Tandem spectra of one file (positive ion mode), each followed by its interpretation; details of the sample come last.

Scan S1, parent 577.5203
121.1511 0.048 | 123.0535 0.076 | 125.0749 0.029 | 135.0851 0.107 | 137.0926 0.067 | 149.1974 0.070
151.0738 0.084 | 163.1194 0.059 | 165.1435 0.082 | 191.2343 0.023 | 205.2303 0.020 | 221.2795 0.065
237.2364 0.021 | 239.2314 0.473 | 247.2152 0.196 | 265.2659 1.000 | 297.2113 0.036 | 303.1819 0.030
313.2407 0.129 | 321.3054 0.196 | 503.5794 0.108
Composition C37H69O4+; not identified further. This scan alone may not settle the call. Some main peaks are unassigned, so the spectrum may be mixed. Retention time: 23.4 min.

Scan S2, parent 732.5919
95.0856 0.041 (C7H11+) | 97.1014 0.044 (C7H13+) | 99.1171 0.051 (C7H15+) | 113.1328 0.038 | 123.1166 0.029 | 127.1481 0.034
135.1172 0.041 (C10H15+) | 141.1637 0.042 (C10H21+) | 149.1329 0.021 | 155.1792 0.037 | 184.0737 1.000 (C5H15NO4P+) | 265.2524 0.047 (C18H33O+)
293.2867 0.025 | 308.2947 0.106 (C20H38NO+) | 323.2961 0.022 | 336.3266 0.031 | 339.2896 0.095 (C21H39O3+) | 340.2938 0.148
341.2957 0.083 | 367.3221 0.095 (C23H43O3+) | 368.3237 0.125 | 369.3294 0.107 | 591.5724 0.965 (C39H75O3+)
Ion formula probably C41H83NO7P+. Class: Glycerophospholipids. Retention time: 23.4 min.

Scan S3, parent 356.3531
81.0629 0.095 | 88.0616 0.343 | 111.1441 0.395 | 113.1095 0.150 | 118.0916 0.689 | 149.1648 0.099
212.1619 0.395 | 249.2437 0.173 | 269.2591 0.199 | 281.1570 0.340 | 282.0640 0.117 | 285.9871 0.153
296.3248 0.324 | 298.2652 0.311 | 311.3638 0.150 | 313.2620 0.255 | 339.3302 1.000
Composition C22H46NO2+; not identified further. Some main peaks are unassigned, so the spectrum may be mixed. Retention time: 23.5 min.

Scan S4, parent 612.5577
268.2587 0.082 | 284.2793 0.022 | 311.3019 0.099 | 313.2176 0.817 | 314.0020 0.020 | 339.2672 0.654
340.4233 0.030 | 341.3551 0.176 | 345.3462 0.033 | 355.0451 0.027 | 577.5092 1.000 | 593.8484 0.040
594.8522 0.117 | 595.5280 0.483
Ion formula probably C37H74NO5+. Retention time: 23.5 min.

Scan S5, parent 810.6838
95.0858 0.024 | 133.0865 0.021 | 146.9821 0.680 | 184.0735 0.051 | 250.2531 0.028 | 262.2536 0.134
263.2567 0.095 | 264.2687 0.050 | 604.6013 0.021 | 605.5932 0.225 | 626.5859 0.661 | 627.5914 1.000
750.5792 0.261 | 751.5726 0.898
Ion formula probably C48H92NO8+. Retention time: 23.6 min.

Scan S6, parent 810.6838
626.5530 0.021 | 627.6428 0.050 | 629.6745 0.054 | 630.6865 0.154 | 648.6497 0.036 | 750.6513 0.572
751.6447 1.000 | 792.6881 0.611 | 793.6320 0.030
Ion formula probably C48H92NO8+. This scan alone may not settle the call. Some main peaks are unassigned, so the spectrum may be mixed. Retention time: 23.6 min.

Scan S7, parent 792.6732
252.2695 0.119 (C17H34N+) | 264.2695 1.000 (C18H34N+) | 282.2801 0.119 (C18H36NO+) | 612.6096 0.028 | 614.6254 0.044 (C42H80NO+) | 630.6204 0.028
Likely the lipid HexCer 42:2;O2 (C48H91NO8, [M+H-H2O]+). Retention time: 23.6 min.

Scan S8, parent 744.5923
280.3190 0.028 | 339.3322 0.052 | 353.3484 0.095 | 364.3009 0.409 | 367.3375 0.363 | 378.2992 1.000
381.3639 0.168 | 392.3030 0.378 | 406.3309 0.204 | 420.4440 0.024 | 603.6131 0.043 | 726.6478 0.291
Ion formula probably C42H83NO7P+. This scan alone may not settle the call. Retention time: 23.7 min.

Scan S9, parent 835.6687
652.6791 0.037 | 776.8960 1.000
Composition C47H93N2NaO6P+; not identified further. This scan alone may not settle the call. Retention time: 23.7 min.

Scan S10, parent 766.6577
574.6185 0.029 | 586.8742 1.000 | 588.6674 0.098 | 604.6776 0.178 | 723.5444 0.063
Composition C46H88NO7+; not identified further. This scan alone may not settle the call. Some main peaks are unassigned, so the spectrum may be mixed. Retention time: 23.7 min.

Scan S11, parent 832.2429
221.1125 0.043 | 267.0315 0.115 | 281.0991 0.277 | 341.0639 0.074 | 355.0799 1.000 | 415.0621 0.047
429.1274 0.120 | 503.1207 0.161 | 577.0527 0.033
Likely siloxane background ion. This scan alone may not settle the call. Retention time: 23.8 min.

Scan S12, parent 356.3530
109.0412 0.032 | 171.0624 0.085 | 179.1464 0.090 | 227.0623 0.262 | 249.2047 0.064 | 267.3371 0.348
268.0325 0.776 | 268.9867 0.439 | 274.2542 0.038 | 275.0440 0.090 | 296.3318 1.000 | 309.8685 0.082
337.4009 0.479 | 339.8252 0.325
Ion C22H46NO2+, likely [M+H]+ of C22H45NO2; structure open. Retention time: 23.8 min.

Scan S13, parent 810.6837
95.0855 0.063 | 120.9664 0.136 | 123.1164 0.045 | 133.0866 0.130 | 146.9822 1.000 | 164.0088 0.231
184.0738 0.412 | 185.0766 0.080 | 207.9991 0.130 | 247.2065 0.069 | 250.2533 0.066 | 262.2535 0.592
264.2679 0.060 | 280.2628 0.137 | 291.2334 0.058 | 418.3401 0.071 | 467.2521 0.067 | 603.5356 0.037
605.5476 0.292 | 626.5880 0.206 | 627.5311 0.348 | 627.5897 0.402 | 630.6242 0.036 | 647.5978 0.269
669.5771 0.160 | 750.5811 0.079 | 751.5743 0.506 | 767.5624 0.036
Small ions: 133.0866 C6H13O3+, 95.0855 C7H11+. No formula scored well. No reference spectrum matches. Retention time: 23.8 min.

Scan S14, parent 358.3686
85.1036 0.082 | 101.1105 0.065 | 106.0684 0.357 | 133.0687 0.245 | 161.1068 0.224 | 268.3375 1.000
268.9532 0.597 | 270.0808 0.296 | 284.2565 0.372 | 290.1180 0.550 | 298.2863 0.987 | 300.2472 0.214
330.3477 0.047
Composition C22H48NO2+; not identified further. Retention time: 23.9 min.

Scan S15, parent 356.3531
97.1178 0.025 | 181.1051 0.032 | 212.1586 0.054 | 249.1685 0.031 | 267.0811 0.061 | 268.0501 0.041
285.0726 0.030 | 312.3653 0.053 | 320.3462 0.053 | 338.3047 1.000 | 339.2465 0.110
Composition C22H46NO2+; not identified further. Some main peaks are unassigned, so the spectrum may be mixed. Retention time: 24.0 min.

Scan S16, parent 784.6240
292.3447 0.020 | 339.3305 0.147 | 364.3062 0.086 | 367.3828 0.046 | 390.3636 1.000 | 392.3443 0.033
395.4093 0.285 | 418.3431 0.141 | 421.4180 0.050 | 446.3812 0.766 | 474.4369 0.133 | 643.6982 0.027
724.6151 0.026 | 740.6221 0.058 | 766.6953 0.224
Ion formula probably C45H87NO7P+. This scan alone may not settle the call. Retention time: 24.1 min.

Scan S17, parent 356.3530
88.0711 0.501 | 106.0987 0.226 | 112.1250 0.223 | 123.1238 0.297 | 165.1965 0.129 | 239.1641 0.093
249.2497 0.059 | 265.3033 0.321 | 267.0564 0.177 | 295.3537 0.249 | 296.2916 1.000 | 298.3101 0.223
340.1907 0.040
Composition C22H46NO2+; not identified further. Some main peaks are unassigned, so the spectrum may be mixed. Retention time: 24.1 min.

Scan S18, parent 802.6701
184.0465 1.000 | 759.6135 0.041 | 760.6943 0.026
Ion formula probably C46H93NO7P+. This scan alone may not settle the call. Retention time: 24.2 min.

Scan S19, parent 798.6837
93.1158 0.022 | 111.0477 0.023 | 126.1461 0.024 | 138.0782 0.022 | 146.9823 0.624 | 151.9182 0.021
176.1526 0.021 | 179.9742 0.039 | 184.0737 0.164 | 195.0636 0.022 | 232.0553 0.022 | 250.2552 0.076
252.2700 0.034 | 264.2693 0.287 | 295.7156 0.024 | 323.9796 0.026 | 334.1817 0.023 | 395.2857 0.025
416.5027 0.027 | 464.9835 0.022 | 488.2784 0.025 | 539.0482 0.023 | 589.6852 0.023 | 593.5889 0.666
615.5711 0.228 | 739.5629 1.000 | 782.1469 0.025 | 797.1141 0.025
Ion formula probably C47H92NO8+. This scan alone may not settle the call. Retention time: 24.2 min.

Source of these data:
Organism: Homo sapiens
Instrument: LTQ Orbitrap Velos
Sample: material: cells; time: 48 h; strain: HEK293T; treatment: viral protein NSP10 plasmid
Data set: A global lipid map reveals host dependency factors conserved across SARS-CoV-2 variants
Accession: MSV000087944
